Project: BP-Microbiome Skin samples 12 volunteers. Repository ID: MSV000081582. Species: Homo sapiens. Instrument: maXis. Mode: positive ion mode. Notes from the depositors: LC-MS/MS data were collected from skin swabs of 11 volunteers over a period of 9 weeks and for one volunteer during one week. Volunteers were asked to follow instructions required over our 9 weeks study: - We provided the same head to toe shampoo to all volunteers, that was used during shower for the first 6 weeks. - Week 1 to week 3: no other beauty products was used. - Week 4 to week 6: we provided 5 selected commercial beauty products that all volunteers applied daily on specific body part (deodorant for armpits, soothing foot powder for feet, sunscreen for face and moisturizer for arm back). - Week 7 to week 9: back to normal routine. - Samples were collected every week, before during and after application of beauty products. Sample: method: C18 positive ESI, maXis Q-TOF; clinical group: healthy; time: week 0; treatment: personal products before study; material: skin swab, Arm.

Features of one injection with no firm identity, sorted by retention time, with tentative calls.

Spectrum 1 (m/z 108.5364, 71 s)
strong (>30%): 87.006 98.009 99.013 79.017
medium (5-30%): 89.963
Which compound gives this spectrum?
Reads as inorganic or metal-containing ion. This scan alone may not settle the call. (p = 0.66)

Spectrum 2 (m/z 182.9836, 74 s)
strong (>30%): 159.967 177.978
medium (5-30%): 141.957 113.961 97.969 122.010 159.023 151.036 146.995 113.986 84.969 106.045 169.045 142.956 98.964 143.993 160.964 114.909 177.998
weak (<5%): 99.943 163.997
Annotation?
Reads as inorganic or metal-containing ion. This scan alone may not settle the call. (p = 0.71)

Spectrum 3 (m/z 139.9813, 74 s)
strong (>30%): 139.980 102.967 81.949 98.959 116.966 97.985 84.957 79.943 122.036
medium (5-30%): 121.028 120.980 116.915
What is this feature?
Reads as inorganic or metal-containing ion. This scan alone may not settle the call. (p = 0.75)

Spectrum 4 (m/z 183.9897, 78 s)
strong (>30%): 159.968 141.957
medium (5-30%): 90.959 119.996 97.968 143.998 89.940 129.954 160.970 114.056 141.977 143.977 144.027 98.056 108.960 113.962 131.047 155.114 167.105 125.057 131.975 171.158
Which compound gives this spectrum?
Reads as inorganic or metal-containing ion. This scan alone may not settle the call. (p = 0.78)

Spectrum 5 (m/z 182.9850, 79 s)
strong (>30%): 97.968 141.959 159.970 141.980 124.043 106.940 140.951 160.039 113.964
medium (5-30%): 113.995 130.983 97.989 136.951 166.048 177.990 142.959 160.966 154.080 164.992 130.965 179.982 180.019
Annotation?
Reads as inorganic or metal-containing ion. This scan alone may not settle the call. (p = 0.78)

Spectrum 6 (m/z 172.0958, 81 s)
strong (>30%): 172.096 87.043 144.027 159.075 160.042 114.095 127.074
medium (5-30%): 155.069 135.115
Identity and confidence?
Precursor loses NH3 to 155.069, CH3NO to 127.074. Low-mass fragments fit 87.043 C4H7O2+.

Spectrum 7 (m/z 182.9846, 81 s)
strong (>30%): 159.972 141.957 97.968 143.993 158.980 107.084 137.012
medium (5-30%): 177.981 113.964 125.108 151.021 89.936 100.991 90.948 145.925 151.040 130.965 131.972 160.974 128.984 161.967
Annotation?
Reads as inorganic or metal-containing ion. This scan alone may not settle the call. (p = 0.78)

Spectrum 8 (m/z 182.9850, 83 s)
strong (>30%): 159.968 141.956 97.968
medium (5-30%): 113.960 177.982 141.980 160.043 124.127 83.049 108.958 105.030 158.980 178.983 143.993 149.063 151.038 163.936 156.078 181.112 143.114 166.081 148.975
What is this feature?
Reads as inorganic or metal-containing ion. This scan alone may not settle the call. (p = 0.78)

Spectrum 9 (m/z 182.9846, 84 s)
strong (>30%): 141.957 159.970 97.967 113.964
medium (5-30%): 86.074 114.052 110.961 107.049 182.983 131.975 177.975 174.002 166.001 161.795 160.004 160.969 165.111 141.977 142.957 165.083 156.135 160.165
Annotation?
Reads as inorganic or metal-containing ion. (p = 0.80)

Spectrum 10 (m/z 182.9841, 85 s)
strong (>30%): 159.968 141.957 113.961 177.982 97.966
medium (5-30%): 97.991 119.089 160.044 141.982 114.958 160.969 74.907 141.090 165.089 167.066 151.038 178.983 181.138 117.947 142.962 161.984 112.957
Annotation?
Reads as inorganic or metal-containing ion. This scan alone may not settle the call. (p = 0.78)

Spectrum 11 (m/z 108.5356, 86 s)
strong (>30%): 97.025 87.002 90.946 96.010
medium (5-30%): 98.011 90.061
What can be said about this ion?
Reads as inorganic or metal-containing ion. This scan alone may not settle the call. (p = 0.78)

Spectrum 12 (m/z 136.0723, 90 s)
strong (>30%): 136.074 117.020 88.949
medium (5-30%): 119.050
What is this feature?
Best ion formula, uncertain: C6H11NNaO+. This ion alone may not settle the call. Some main peaks are unassigned, so the spectrum may be mixed.

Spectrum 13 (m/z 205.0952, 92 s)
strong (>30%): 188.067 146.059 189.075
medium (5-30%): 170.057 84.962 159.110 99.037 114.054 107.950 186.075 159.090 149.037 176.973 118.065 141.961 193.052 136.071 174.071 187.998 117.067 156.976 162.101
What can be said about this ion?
Composition C11H13N2O2+; not identified further. This scan alone may not settle the call. Some main peaks are unassigned, so the spectrum may be mixed.

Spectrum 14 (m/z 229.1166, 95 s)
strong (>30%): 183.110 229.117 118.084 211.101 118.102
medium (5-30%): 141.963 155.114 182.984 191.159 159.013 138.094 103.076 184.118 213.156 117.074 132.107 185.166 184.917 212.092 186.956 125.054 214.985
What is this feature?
Composition C10H17N2O4+; not identified further. This scan alone may not settle the call. Some main peaks are unassigned, so the spectrum may be mixed.

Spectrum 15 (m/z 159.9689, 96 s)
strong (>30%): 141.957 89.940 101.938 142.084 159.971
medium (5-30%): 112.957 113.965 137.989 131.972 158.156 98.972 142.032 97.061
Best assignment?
Best ion formula, uncertain: C4H2NO4S+. This scan alone may not settle the call.

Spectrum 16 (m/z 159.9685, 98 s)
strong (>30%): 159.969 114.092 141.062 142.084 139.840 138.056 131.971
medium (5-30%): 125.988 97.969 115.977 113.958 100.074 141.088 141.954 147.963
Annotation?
Best ion formula, uncertain: C4H2NO4S+. This scan alone may not settle the call. Some main peaks are unassigned, so the spectrum may be mixed.

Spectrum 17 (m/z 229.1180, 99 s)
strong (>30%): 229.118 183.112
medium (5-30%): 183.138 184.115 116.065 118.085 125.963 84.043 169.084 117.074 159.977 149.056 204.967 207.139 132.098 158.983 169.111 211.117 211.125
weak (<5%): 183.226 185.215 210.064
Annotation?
Composition C10H17N2O4+; not identified further. This scan alone may not settle the call.

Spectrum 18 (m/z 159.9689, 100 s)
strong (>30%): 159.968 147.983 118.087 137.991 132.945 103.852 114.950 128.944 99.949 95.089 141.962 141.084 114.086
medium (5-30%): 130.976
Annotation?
Best ion formula, uncertain: C4H2NO4S+. This scan alone may not settle the call. Some main peaks are unassigned, so the spectrum may be mixed.

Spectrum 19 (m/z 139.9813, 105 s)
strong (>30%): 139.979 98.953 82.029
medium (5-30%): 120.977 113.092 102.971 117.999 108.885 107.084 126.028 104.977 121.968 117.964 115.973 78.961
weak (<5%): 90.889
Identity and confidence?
Reads as inorganic or metal-containing ion. This scan alone may not settle the call. (p = 0.74)

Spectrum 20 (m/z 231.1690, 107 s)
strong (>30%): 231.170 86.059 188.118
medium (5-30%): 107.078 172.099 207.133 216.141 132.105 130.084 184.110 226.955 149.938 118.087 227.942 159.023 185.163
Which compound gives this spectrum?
Precursor loses CH2O2 to 185.163. Low-mass fragments fit 118.087 C5H12NO2+, 86.059 C4H8NO+.

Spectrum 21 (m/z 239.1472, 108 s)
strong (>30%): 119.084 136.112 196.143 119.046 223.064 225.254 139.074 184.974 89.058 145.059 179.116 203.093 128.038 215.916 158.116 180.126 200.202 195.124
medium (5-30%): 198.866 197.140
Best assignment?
Best ion formula, uncertain: C10H23O6+. This scan alone may not settle the call. Some main peaks are unassigned, so the spectrum may be mixed.

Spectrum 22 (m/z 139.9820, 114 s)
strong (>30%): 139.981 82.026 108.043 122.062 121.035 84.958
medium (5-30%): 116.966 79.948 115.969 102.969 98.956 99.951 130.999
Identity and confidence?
Reads as inorganic or metal-containing ion. This scan alone may not settle the call. (p = 0.70)
